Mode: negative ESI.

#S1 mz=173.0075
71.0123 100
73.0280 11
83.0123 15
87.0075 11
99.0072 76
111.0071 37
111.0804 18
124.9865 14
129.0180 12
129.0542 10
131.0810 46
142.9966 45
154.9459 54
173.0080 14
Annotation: Ion formula C6H5O6-; adduct and structure open. A better scan would help confirm this. Some main peaks are unassigned, so the spectrum may be mixed. The spectrum may be mixed. tR 409 s. CE 35.

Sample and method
Sample origin: Mus musculus
MS platform: Thermo Q Exactive Orbitrap
Genotype: wild type dam
Time: embryonic day 15
Material: maternal serum
Treatment: 13C-glucose infusion of dam for 3 hours
Health: normal pregnancy (euglycemic)
Sample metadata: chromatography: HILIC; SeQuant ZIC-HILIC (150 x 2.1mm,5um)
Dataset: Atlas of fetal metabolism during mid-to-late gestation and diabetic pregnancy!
